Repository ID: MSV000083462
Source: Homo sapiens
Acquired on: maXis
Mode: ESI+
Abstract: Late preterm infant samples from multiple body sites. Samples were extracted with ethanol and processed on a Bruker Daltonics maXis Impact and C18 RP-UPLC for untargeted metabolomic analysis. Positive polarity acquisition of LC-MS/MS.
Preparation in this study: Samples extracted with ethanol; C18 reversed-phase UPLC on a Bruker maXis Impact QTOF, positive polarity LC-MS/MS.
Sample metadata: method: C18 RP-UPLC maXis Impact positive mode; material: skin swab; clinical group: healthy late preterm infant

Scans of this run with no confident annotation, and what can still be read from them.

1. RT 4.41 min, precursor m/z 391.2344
strong (>30%): 83.086 [C6H11+] 157.087 [C8H13O3+] 389.197 175.098 [C8H15O4+] 111.081 [C7H11O+] 373.228 125.097 [C8H13O+] 217.145 [C11H21O4+] 231.123 [C11H19O5+] 213.115 [C11H17O4+]
Annotation?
Tentative composition C19H35O8+.

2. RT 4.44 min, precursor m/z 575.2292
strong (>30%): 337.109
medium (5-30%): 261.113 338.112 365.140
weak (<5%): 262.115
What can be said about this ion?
Tentative composition C31H36NaO9+. Estimated probability 0.60.

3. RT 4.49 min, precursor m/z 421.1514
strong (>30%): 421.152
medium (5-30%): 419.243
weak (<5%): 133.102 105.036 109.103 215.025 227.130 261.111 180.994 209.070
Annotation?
Tentative composition C19H26NaO9+. This scan alone may not settle the call.

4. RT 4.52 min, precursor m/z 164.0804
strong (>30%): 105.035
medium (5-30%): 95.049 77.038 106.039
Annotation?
Ion formula C10H11O2+; adduct and structure open. The selected precursor is its M+1 isotope peak. Estimated probability 0.96.

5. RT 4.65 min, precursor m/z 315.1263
strong (>30%): 149.060 [C9H9O2+] 105.034 [C7H5O+]
medium (5-30%): 150.065
What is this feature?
[M+H]+ of C18H18O5; best candidate, uncertain: Diethylene glycol dibenzoate, O=C(OCCOCCOC(=O)c1ccccc1)c1ccccc1. Estimated probability 0.56.
Candidates for C18H18O5 [M+H]+, with the chance of each: Diethylene glycol dibenzoate, O=C(OCCOCCOC(=O)c1ccccc1)c1ccccc1: 0.56 | none of these: 0.44

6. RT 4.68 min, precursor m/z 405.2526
strong (>30%): 125.097 [C8H13O+] 245.140 [C12H21O5+] 217.146 [C11H21O4+] 227.130 [C12H19O4+] 189.114 [C9H17O4+] 97.101 [C7H13+] 387.243 171.103 [C9H15O3+]
medium (5-30%): 369.232 [C20H33O6+ (2 H2O lost)] 107.087 [C8H11+]
Annotation?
Tentative composition C20H37O8+.

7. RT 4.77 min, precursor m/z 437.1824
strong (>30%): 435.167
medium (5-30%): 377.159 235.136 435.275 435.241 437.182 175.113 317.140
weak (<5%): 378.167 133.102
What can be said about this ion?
Tentative composition C20H30NaO9+. This scan alone may not settle the call. Some main peaks are unassigned, so the spectrum may be mixed.

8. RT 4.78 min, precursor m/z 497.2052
strong (>30%): 261.113 259.096
medium (5-30%): 497.207 437.183 262.114 377.160 260.101 175.113 [C12H15O+] 438.186 157.101 [C12H13+]
What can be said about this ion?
Ion C22H34NaO11+, likely [M+Na]+ of C22H34O11; structure open. This scan alone may not settle the call. Estimated probability 0.85.

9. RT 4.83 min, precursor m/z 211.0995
strong (>30%): 105.033 [C7H5O+ benzoyl] 149.061 [C9H9O2+ from *CCOC(=O)c1ccccc1]
medium (5-30%): 95.047 106.037
weak (<5%): 133.103 152.065 150.064
Best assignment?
[M+H]+ of C11H14O4, probably 2-(2-Hydroxyethoxy)ethyl benzoate, O=C(OCCOCCO)c1ccccc1. Estimated probability 0.75.
Candidates for C11H14O4 [M+H]+, with the chance of each: 2-(2-Hydroxyethoxy)ethyl benzoate, O=C(OCCOCCO)c1ccccc1: 0.75 | none of these: 0.25

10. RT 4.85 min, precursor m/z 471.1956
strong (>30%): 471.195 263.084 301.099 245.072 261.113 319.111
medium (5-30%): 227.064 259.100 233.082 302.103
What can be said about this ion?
Tentative composition C24H32NaO8+. This scan alone may not settle the call. Some main peaks are unassigned, so the spectrum may be mixed.

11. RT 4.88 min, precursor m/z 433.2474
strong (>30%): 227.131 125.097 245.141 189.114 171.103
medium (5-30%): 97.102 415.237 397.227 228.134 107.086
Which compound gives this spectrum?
Reads as magnesium adduct ion (MgC18H39N3O5S+). Estimated probability 0.54.

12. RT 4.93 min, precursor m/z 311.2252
strong (>30%): 149.062 [C9H9O2+] 105.034 [C7H5O+]
medium (5-30%): 109.101 [C8H13+] 139.112 [C9H15O+] 149.095 [C10H13O+] 293.211 [C18H29O3+ (H2O lost)] 217.079 81.070 [C6H9+] 309.204 235.086
What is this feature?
Tentative composition C18H31O4+. This scan alone may not settle the call. Estimated probability 0.73.

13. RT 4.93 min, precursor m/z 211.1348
strong (>30%): 105.034 [C7H5O+] 149.062 [C9H9O2+ (C3H10O lost)]
medium (5-30%): 95.049 [C6H7O+] 77.037 [C6H5+] 150.064 106.035 91.053 [C7H7+]
What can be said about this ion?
Tentative composition C12H19O3+. This scan alone may not settle the call. Estimated probability 0.85.

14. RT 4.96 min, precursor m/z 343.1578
strong (>30%): 105.034 [C7H5O+] 163.076 [C10H11O2+]
medium (5-30%): 149.059 [C9H9O2+] 156.080 164.081 211.136 [C12H19O3+] 125.096 [C8H13O+] 179.073 193.126 106.038
What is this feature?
Tentatively Di(propylene glycol) dibenzoate, CC(COCC(C)OC(=O)c1ccccc1)OC(=O)c1ccccc1 or a related isomer (C20H22O5, [M+H]+). This scan alone may not settle the call. Estimated probability 0.60.
Candidates for C20H22O5 [M+H]+, with the chance of each: Di(propylene glycol) dibenzoate, CC(COCC(C)OC(=O)c1ccccc1)OC(=O)c1ccccc1: 0.39 | 2-(2-benzoyloxypropoxy)propyl benzoate, CC(COC(=O)c1ccccc1)OCC(C)OC(=O)c1ccccc1: 0.23 | 3-(3-benzoyloxypropoxy)propyl benzoate, O=C(OCCCOCCCOC(=O)c1ccccc1)c1ccccc1: 0.09 | 3-(2-benzoyloxypropoxy)propyl benzoate, CC(COCCCOC(=O)c1ccccc1)OC(=O)c1ccccc1: 0.03 | none of these: 0.26

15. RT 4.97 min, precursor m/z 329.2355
strong (>30%): 149.060 [C9H9O2+]
medium (5-30%): 105.034 [C7H5O+] 193.123 211.135 [C12H19O3+] 293.217 139.112 [C9H15O+] 107.087 [C8H11+] 97.101 [C7H13+]
weak (<5%): 157.122 [C9H17O2+] 95.050 [C6H7O+]
Best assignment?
Tentatively the lipid FA 18:2;O3 (C18H32O5, [M+H]+). Estimated probability 0.57.

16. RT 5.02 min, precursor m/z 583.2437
strong (>30%): 583.239 [C26H40NaO13+ (precursor)] 523.220 463.198
medium (5-30%): 201.132 403.178 524.223 143.085 343.160 [C13H27O10+] 267.159 581.368
Identity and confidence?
Tentative composition C26H40NaO13+. This scan alone may not settle the call. Estimated probability 0.71.

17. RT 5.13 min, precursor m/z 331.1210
strong (>30%): 149.061 [C9H9O2+] 165.056 [C9H9O3+] 121.029 [C7H5O2+]
medium (5-30%): 105.034 [C7H5O+] 150.064 113.060 [C6H9O2+]
What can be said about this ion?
Ion C18H19O6+, likely [M+H]+ of C18H18O6; structure open. This scan alone may not settle the call. Estimated probability 0.90.
Candidates for C18H18O6 [M+H]+, with the chance of each: O=C(OCCOCCOC(=O)c1ccc(O)cc1)c1ccccc1 (in silico): 0.14 | O=C(OCCOCCOC(=O)c1ccccc1O)c1ccccc1 (in silico): 0.05 | none of these: 0.81

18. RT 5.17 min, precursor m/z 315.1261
strong (>30%): 149.061 [C9H9O2+] 105.034 [C7H5O+]
medium (5-30%): 150.063
Best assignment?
Likely Diethylene glycol dibenzoate, O=C(OCCOCCOC(=O)c1ccccc1)c1ccccc1 or a close isomer (C18H18O5, [M+H]+). Estimated probability 0.89.
Candidates for C18H18O5 [M+H]+, with the chance of each: Diethylene glycol dibenzoate, O=C(OCCOCCOC(=O)c1ccccc1)c1ccccc1: 0.48 | none of these: 0.52

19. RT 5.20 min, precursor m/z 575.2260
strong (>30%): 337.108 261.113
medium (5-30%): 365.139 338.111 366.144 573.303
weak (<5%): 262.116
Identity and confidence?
Tentative composition C31H36NaO9+. Estimated probability 0.60.

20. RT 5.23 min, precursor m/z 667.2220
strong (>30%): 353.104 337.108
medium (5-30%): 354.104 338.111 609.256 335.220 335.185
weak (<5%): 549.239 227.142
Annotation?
Candidate ion formulas, none certain: C31H39O16+ (score 0.56, explains 87%); C29H40NaO16+ (score 0.12, explains 87%). The first would be C31H38O16 as [M+H]+. If C31H39O16+: assigned ions: 549.239 C28H37O11+, 353.104 C20H17O6+, 337.108 C20H17O5+, 335.220 C20H31O4+, 335.185 C19H27O5+, 227.142 C16H19O+.

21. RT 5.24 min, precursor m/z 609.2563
strong (>30%): 609.256 [C28H42NaO13+ (precursor)] 549.236
medium (5-30%): 489.212 550.237 227.146 [C16H19O+] 607.313 337.110 429.189 [C22H30NaO7+] 369.176 [C15H29O10+] 143.087 [C11H11+]
Annotation?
Ion C28H42NaO13+, likely [M+Na]+ of C28H42O13; structure open. This scan alone may not settle the call. Estimated probability 0.90.

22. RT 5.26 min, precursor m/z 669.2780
strong (>30%): 353.104 337.107 669.279 [C30H46NaO15+ (precursor)] 609.257
medium (5-30%): 354.108 549.235 338.110 610.256 489.216 227.146 [C16H19O+]
Annotation?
Tentative composition C30H46NaO15+. This scan alone may not settle the call. Estimated probability 0.70.

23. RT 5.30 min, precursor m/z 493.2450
strong (>30%): 493.246 [C24H38NaO9+ (precursor)]
medium (5-30%): 491.299 249.113 105.069
weak (<5%): 491.255 149.060 [C9H9O2+] 305.140
Best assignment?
Tentative composition C24H38NaO9+. This scan alone may not settle the call. Estimated probability 0.58.

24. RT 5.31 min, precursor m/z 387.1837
strong (>30%): 105.070 [C8H9+]
medium (5-30%): 121.065 [C8H9O+] 106.073 93.070 [C7H9+]
What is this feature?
[M+H]+ of C22H26O6; best candidate, uncertain: Cc1ccc(C2OC3COC(c4ccc(C)cc4)OC3C(C(O)CO)O2)cc1. Estimated probability 0.51.
Candidates for C22H26O6 [M+H]+, with the chance of each: Cc1ccc(C2OC3COC(c4ccc(C)cc4)OC3C(C(O)CO)O2)cc1: 0.51 | Cc1ccc(C2OCC(C3OC(c4ccc(C)cc4)OC3C(O)CO)O2)cc1: 0.05 | Cc1ccc(C2OCC(C(O)C(O)C3COC(c4ccc(C)cc4)O3)O2)cc1: 0.04 | none of these: 0.40

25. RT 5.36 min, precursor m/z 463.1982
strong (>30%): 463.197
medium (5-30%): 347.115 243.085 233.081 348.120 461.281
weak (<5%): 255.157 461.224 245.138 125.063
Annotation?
Tentative composition C22H32NaO9+. Estimated probability 0.80.

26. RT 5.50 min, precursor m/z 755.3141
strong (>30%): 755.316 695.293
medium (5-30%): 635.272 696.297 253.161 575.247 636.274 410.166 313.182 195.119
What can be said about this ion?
Precursor loses C2H4O2 to 695.293, C6H12O6 to 575.247.

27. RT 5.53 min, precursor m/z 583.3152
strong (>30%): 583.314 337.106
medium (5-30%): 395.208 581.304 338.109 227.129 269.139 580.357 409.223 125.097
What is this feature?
Tentative composition C28H48NaO11+. This scan alone may not settle the call.

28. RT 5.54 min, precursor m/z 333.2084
strong (>30%): 149.060 [C9H9O2+]
medium (5-30%): 105.034 [C7H5O+] 150.065
weak (<5%): 333.205 [C20H29O4+ (precursor)]
What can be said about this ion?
Tentative composition C20H29O4+. This scan alone may not settle the call. Estimated probability 0.81.

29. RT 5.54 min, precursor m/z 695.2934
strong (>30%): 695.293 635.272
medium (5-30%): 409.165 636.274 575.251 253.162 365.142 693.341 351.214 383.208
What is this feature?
Ion C32H48NaO15+, likely [M+Na]+ of C32H48O15; structure open. This scan alone may not settle the call. Estimated probability 0.71.

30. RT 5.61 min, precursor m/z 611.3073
strong (>30%): 611.308 [C29H48NaO12+ (precursor)]
medium (5-30%): 423.202 437.216
weak (<5%): 609.318 211.096 438.224 424.208 227.128 197.080 189.114 [C9H17O4+]
What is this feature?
Tentative composition C29H48NaO12+.

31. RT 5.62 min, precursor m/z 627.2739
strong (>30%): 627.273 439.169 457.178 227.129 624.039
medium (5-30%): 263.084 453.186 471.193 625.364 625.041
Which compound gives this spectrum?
Tentative composition C29H48KO12+. Another ion of the same compound would help confirm this.

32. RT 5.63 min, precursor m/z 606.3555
strong (>30%): 365.138 227.128 [C12H19O4+] 401.220 [C20H33O8+] 383.209 [C20H31O7+] 213.114 [C11H17O4+] 397.224 [C21H33O7+] 366.145 189.113 [C9H17O4+] 261.115 415.244
What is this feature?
Tentative composition C29H52NO12+. Estimated probability 0.78.

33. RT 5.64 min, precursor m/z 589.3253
strong (>30%): 227.130 [C12H19O4+] 213.114 [C11H17O4+] 401.220 [C20H33O8+] 383.208 [C20H31O7+] 189.115 397.224 [C21H33O7+]
medium (5-30%): 125.096 [C8H13O+] 171.102 [C9H15O3+] 571.314 [C29H47O11+ (H2O lost)] 415.237 [C21H35O8+]
What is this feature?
Tentative composition C29H49O12+. Another ion of the same compound would help confirm this. Estimated probability 0.85.

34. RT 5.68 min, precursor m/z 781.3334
strong (>30%): 781.332 [C36H54NaO17+ (precursor)] 721.310
medium (5-30%): 661.280 722.312 279.179 [C13H27O6+] 339.199
weak (<5%): 662.292 779.379 541.246 465.241 [C23H38NaO8+]
Which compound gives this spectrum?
Ion C36H54NaO17+, likely [M+Na]+ of C36H54O17; structure open. Estimated probability 0.85.
